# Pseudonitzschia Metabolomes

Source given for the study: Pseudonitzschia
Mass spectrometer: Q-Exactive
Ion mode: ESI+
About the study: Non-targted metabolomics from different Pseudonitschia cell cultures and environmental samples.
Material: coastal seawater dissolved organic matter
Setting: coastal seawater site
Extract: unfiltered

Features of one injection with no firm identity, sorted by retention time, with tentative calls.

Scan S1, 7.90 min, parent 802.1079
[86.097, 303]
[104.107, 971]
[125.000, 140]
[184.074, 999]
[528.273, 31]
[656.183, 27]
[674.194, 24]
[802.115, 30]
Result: Small ions: 104.107 C5H14NO+, 86.097 C5H12N+. Possible markers: 104.107 (choline).

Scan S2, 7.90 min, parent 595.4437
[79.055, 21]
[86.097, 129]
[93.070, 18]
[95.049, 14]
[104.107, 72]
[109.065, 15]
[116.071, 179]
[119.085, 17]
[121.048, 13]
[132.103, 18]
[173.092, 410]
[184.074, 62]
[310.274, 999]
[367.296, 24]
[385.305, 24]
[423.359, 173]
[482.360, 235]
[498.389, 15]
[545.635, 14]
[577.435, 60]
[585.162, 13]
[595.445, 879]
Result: Small ions: 173.092 C7H13N2O3+, 116.071 C5H10NO2+, 104.107 C5H14NO+, 86.097 C5H12N+.

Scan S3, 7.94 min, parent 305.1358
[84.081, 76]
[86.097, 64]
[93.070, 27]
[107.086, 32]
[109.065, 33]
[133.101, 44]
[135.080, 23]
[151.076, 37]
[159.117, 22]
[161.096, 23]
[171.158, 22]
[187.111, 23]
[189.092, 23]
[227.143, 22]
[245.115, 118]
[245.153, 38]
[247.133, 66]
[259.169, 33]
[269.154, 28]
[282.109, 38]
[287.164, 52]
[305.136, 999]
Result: Small ions: 159.117 C12H15+, 133.101 C10H13+, 109.065 C7H9O+, 107.086 C8H11+, 93.070 C7H9+, 86.097 C5H12N+, 84.081 C5H10N+. Possible markers: 86.097 (leucine or isoleucine immonium), 84.081 (lysine or pipecolate immonium).

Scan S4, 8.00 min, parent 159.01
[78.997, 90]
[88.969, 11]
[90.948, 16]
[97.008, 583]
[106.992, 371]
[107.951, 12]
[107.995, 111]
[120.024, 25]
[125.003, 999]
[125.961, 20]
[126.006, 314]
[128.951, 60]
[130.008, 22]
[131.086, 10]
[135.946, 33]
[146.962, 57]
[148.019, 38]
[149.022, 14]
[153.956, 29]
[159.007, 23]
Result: Likely calcium adduct ion: CaC6H5N3+. Confidence 0.62.

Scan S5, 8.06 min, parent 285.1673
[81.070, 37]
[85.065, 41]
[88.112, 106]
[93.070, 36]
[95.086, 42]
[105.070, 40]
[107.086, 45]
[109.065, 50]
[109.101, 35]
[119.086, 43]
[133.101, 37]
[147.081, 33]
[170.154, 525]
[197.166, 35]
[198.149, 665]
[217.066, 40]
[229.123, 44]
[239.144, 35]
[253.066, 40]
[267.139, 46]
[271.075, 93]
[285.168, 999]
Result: Small ions: 133.101 C10H13+, 119.086 C9H11+, 109.101 C8H13+, 107.086 C8H11+, 105.070 C8H9+, 95.086 C7H11+, 93.070 C7H9+, 88.112 C5H14N+, 85.065 C5H9O+, 81.070 C6H9+.

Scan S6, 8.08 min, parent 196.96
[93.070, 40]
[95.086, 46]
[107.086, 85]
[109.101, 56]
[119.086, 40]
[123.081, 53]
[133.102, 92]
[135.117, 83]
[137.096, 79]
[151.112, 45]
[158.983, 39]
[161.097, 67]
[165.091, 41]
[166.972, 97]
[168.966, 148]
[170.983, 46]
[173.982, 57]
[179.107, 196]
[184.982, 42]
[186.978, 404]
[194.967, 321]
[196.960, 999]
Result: Unknown.

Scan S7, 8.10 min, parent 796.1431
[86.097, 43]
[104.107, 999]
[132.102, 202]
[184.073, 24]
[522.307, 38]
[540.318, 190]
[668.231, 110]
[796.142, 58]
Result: Small ions: 132.102 C6H14NO2+, 104.107 C5H14NO+. Possible markers: 104.107 (choline).

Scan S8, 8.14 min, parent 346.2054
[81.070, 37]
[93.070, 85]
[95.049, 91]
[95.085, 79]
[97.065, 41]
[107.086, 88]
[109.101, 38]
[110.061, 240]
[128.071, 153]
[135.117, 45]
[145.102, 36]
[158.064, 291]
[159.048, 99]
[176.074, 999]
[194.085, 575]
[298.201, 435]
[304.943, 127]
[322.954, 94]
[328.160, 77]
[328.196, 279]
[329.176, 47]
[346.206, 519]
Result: Small ions: 128.071 C6H10NO2+, 110.061 C6H8NO+, 107.086 C8H11+, 95.085 C7H11+, 93.070 C7H9+.

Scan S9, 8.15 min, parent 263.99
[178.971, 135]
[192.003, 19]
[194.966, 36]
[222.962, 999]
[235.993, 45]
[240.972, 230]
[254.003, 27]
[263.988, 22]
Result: Reads as inorganic or metal-containing ion. Confidence 0.80.

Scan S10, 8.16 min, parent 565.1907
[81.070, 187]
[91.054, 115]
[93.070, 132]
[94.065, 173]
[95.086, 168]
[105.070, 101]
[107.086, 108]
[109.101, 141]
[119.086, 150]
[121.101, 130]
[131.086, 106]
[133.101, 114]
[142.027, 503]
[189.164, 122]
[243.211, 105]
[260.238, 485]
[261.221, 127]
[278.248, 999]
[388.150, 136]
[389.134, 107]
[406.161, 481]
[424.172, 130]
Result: Small ions: 133.101 C10H13+, 131.086 C10H11+, 121.101 C9H13+, 119.086 C9H11+, 109.101 C8H13+, 107.086 C8H11+, 105.070 C8H9+, 95.086 C7H11+, 94.065 C6H8N+, 93.070 C7H9+, 91.054 C7H7+, 81.070 C6H9+.

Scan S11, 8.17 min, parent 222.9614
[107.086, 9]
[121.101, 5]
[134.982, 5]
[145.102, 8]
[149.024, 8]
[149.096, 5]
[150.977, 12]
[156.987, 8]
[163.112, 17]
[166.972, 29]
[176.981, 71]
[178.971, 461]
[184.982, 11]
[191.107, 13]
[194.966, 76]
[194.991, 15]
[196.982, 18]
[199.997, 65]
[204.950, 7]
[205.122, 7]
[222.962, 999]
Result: Reads as inorganic or metal-containing ion. Confidence 0.80.

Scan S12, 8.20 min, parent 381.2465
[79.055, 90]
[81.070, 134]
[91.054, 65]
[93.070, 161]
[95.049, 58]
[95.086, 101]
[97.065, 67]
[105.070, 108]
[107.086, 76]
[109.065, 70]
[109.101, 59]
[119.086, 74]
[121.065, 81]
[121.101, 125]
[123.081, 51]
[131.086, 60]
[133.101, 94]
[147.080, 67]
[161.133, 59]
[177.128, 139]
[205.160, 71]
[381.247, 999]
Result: Small ions: 161.133 C12H17+, 133.101 C10H13+, 131.086 C10H11+, 123.081 C8H11O+, 121.101 C9H13+, 121.065 C8H9O+, 119.086 C9H11+, 109.101 C8H13+, 109.065 C7H9O+, 107.086 C8H11+, 105.070 C8H9+, 95.086 C7H11+, 93.070 C7H9+, 91.054 C7H7+, 81.070 C6H9+, 79.055 C6H7+. Possible markers: 91.054 (benzyl or tropylium).

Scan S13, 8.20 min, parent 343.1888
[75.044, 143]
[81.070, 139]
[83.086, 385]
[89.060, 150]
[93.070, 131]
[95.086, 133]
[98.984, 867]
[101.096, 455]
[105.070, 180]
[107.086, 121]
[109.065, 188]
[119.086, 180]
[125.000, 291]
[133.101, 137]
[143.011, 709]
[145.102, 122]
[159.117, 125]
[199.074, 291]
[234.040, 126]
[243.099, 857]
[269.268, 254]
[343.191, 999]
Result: Small ions: 159.117 C12H15+, 145.102 C11H13+, 133.101 C10H13+, 119.086 C9H11+, 107.086 C8H11+, 105.070 C8H9+, 101.096 C6H13O+, 95.086 C7H11+, 93.070 C7H9+, 89.060 C4H9O2+, 83.086 C6H11+, 81.070 C6H9+, 75.044 C3H7O2+. Possible markers: 89.060 (polyethylene glycol unit).

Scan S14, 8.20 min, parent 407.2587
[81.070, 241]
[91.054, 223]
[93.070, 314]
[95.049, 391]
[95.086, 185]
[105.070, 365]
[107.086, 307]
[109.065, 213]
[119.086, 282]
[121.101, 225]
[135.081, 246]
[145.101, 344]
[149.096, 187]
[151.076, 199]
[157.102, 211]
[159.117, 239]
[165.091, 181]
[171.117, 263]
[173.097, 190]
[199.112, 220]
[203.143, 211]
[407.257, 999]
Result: Small ions: 171.117 C13H15+, 159.117 C12H15+, 157.102 C12H13+, 145.101 C11H13+, 135.081 C9H11O+, 121.101 C9H13+, 119.086 C9H11+, 109.065 C7H9O+, 107.086 C8H11+, 105.070 C8H9+, 95.086 C7H11+, 95.049 C6H7O+, 93.070 C7H9+, 91.054 C7H7+, 81.070 C6H9+. Possible markers: 91.054 (benzyl or tropylium).

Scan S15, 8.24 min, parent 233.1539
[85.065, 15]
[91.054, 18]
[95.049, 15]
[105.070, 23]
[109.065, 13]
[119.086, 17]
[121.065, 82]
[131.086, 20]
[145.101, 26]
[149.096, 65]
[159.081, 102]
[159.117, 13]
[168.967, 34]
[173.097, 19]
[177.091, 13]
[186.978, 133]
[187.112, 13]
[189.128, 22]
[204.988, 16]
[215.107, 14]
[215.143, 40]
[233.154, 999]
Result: Small ions: 159.117 C12H15+, 149.096 C10H13O+, 145.101 C11H13+, 131.086 C10H11+, 121.065 C8H9O+, 119.086 C9H11+, 109.065 C7H9O+, 105.070 C8H9+, 95.049 C6H7O+, 91.054 C7H7+, 85.065 C5H9O+.

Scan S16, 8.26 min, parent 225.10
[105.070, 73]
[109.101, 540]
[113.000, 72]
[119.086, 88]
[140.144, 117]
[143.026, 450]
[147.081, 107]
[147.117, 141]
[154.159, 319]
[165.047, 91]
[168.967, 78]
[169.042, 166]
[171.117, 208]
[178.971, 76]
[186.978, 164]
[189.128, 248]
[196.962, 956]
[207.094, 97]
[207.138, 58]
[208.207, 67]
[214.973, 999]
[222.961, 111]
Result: Small ions: 119.086 C9H11+, 109.101 C8H13+, 105.070 C8H9+.

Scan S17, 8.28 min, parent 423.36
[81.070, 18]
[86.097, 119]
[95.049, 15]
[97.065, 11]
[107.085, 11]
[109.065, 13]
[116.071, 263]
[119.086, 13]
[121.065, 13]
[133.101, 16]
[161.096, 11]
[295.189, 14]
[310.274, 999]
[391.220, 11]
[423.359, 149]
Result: Small ions: 116.071 C5H10NO2+, 86.097 C5H12N+.

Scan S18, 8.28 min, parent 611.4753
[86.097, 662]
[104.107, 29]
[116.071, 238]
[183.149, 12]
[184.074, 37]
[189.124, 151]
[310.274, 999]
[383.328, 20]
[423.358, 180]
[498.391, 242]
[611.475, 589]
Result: Small ions: 116.071 C5H10NO2+, 86.097 C5H12N+.

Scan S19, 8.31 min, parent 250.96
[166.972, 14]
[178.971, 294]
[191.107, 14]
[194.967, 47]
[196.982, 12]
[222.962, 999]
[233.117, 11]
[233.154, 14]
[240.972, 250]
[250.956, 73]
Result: Reads as inorganic or metal-containing ion. Confidence 0.80.

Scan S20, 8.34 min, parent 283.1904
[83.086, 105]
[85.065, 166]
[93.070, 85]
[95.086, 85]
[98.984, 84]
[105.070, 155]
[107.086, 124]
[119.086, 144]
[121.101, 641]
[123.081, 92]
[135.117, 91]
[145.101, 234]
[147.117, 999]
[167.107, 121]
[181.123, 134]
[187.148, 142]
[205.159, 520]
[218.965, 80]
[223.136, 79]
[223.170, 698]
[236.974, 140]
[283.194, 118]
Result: Small ions: 147.117 C11H15+, 135.117 C10H15+, 123.081 C8H11O+, 121.101 C9H13+, 119.086 C9H11+, 107.086 C8H11+, 105.070 C8H9+, 95.086 C7H11+, 93.070 C7H9+, 85.065 C5H9O+, 83.086 C6H11+.

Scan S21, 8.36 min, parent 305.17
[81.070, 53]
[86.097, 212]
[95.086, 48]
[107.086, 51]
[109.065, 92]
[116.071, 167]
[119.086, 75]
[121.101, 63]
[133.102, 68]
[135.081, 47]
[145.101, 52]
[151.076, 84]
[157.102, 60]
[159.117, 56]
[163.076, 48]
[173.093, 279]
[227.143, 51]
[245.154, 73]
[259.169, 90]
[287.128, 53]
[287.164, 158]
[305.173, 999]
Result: Likely calcium adduct ion: CaC13H31NO2S+. Confidence 0.53.

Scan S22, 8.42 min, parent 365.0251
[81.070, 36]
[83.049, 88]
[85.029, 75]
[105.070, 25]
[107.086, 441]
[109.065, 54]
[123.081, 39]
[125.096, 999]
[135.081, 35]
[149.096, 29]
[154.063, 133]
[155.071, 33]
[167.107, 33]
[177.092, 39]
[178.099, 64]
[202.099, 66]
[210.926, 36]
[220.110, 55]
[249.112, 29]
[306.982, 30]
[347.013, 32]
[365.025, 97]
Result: Small ions: 125.096 C8H13O+, 109.065 C7H9O+, 107.086 C8H11+, 85.029 C4H5O2+, 83.049 C5H7O+.
